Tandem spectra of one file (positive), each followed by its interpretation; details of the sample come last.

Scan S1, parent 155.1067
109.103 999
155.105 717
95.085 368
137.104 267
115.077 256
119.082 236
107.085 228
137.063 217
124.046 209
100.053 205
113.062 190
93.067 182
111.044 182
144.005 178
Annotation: Ion formula C9H15O2+; adduct and structure open. Observed at 1.7 min.

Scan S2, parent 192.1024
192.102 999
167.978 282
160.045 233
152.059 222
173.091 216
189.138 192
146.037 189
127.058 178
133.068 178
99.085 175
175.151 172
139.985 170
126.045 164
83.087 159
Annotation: Best ion formula, uncertain: C11H14NO2+. Some main peaks are unassigned, so the spectrum may be mixed. Observed at 1.7 min.

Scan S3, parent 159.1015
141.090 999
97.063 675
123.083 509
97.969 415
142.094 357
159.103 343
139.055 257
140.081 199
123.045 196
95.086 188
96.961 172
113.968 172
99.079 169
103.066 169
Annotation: Ion formula C8H15O3+; adduct and structure open. Some main peaks are unassigned, so the spectrum may be mixed. Observed at 1.7 min.

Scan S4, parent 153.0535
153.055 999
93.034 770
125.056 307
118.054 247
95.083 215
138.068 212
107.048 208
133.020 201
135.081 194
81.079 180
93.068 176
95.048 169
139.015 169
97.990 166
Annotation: Precursor loses CH2O2 to 107.048. Low-mass fragments fit 93.034 C6H5O+. Observed at 1.7 min.

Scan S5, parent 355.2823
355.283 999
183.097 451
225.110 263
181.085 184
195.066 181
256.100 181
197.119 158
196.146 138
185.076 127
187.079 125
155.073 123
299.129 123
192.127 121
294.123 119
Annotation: No annotation. Observed at 1.7 min.

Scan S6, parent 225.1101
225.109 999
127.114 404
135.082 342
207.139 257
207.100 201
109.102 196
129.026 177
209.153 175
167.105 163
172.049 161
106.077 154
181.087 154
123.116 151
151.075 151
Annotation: Best ion formula, uncertain: C10H18NaO4+. A better scan would help confirm this. Observed at 1.7 min.

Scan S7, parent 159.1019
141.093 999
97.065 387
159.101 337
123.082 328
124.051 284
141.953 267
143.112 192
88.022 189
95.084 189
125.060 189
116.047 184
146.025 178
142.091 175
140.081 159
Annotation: Likely formula C8H14O3 ([M+H]+, ion C8H15O3+). Observed at 1.7 min.

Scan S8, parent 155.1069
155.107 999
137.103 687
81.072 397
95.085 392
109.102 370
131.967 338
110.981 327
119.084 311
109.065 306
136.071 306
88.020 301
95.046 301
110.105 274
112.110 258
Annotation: Ion formula C9H15O2+; adduct and structure open. Observed at 1.7 min.

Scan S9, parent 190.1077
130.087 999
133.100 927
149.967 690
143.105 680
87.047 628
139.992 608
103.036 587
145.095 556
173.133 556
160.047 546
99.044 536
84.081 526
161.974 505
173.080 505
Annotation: Precursor loses NH3 to 173.080, C2H4O2 to 130.087, C3H9NO2 to 99.044. Low-mass fragments fit 84.081 C5H10N+. Observed at 1.7 min.

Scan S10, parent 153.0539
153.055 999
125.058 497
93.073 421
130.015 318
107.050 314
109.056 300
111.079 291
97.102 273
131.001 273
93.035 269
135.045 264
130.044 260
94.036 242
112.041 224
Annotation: Best ion formula, uncertain: C8H9O3+. A better scan would help confirm this. Some main peaks are unassigned, so the spectrum may be mixed. Observed at 1.8 min.

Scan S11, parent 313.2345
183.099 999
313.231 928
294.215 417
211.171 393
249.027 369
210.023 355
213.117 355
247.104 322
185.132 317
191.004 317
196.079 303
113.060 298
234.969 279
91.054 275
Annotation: Low-mass fragments fit 91.054 C7H7+. Observed at 1.8 min.

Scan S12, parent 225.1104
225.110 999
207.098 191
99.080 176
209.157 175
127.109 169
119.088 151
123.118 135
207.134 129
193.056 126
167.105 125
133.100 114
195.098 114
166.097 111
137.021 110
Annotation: Best ion formula, uncertain: C10H18NaO4+. Observed at 1.8 min.

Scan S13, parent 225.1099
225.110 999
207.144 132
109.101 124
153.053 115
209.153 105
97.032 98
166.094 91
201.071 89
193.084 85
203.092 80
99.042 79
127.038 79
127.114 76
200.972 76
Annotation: Best ion formula, uncertain: C10H18NaO4+. A better scan would help confirm this. Observed at 1.8 min.

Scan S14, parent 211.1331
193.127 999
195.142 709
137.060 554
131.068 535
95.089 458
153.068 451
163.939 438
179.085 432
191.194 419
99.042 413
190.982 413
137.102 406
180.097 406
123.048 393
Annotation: Best ion formula, uncertain: C12H19O3+. Some main peaks are unassigned, so the spectrum may be mixed. Observed at 1.8 min.

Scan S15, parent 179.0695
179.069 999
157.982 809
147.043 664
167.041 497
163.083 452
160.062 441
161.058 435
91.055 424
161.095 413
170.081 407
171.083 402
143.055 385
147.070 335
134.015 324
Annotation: Best ion formula, uncertain: C10H11O3+. This spectrum alone may not be enough to confirm it. Some main peaks are unassigned, so the spectrum may be mixed. Observed at 1.8 min.

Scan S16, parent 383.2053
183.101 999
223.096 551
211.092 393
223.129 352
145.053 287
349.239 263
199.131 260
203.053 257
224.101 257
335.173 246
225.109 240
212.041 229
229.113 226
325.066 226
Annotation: Unknown. Observed at 1.8 min.

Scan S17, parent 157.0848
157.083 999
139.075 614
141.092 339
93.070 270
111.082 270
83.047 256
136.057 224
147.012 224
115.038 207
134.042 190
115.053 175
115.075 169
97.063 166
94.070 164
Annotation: Best ion formula, uncertain: C6H14NaO3+. A better scan would help confirm this. Observed at 1.9 min.

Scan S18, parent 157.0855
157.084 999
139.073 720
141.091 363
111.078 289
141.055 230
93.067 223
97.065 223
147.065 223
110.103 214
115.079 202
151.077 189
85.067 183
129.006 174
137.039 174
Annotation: Precursor loses C2H4O2 to 97.065. Low-mass fragments fit 141.055 C7H9O3+, 97.065 C6H9O+. Observed at 1.9 min.

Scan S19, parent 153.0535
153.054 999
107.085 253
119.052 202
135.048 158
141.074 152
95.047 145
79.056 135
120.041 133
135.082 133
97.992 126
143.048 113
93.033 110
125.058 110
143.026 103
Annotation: Precursor loses CO to 125.058, C2H4O2 to 93.033. Observed at 1.9 min.

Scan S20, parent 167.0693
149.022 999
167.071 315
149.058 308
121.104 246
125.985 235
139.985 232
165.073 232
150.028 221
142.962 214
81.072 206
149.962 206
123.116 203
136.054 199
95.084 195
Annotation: Ion formula C9H11O3+; adduct and structure open. A better scan would help confirm this. Some main peaks are unassigned, so the spectrum may be mixed. Observed at 1.9 min.

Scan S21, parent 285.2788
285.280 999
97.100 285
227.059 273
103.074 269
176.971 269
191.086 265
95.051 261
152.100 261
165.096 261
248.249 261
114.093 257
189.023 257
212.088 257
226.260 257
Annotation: Best ion formula, uncertain: C18H37O2+. Some main peaks are unassigned, so the spectrum may be mixed. Observed at 1.9 min.

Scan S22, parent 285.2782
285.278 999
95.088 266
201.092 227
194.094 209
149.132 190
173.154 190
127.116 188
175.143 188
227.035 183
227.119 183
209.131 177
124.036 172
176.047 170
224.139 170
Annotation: Best ion formula, uncertain: C18H37O2+. A better scan would help confirm this. Some main peaks are unassigned, so the spectrum may be mixed. Observed at 1.9 min.

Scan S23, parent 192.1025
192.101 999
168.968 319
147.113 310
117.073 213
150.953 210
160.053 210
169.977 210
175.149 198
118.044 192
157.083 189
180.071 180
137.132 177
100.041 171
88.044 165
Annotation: Best ion formula, uncertain: C11H14NO2+. Some main peaks are unassigned, so the spectrum may be mixed. Observed at 1.9 min.

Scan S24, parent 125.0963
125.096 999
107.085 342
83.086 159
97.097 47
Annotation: Likely formula C8H12O ([M+H]+, ion C8H13O+). Class: Organooxygen compounds. Observed at 1.9 min.
Candidates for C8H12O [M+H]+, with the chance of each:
1-cyclohex-3-en-1-ylethanone, CC(=O)C1CC=CCC1: 0.09
5-methylidenehepta-2,6-dien-3-ol, C=CC(=C)CC(O)=CC: 0.07
1-(2-methylidenecyclopentyl)ethanone, C=C1CCCC1C(C)=O: 0.05
1-(5-methylcyclopenten-1-yl)ethanone, CC(=O)C1=CCCC1C: 0.04
not listed: 0.75
Fragment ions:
83.086 C6H11+ (C2H2O lost)
107.085 C8H11+ (H2O lost)
125.096 C8H13O+ (precursor)

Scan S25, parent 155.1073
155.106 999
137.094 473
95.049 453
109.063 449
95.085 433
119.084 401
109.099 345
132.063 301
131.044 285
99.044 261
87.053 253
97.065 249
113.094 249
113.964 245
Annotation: Ion formula C9H15O2+; adduct and structure open. Observed at 1.9 min.

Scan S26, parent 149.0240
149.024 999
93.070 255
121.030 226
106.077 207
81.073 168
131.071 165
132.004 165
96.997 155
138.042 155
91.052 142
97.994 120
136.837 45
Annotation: Best ion formula, uncertain: C8H5O3+. A better scan would help confirm this. Observed at 2.0 min.

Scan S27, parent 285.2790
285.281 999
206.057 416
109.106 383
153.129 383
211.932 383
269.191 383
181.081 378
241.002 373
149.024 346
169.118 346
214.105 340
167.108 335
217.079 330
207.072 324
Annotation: Best ion formula, uncertain: C18H37O2+. Some main peaks are unassigned, so the spectrum may be mixed. Observed at 2.0 min.

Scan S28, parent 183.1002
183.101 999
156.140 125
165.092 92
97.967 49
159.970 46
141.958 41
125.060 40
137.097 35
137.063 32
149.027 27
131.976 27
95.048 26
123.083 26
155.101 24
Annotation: Best ion formula, uncertain: C8H16NaO3+. A better scan would help confirm this. Observed at 2.0 min.

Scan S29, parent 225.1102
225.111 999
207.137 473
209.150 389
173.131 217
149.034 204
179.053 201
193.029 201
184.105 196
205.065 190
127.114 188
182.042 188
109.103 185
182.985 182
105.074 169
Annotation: Best ion formula, uncertain: C10H18NaO4+. A better scan would help confirm this. Some main peaks are unassigned, so the spectrum may be mixed. Observed at 2.0 min.

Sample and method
Listed for the study as a whole: Homo sapiens, environmental samples
Instrument: maXis
Preparation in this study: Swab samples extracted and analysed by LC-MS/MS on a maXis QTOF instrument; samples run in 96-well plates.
Material: house wall surface
Dataset: Amazon skin and environmental samples
Repository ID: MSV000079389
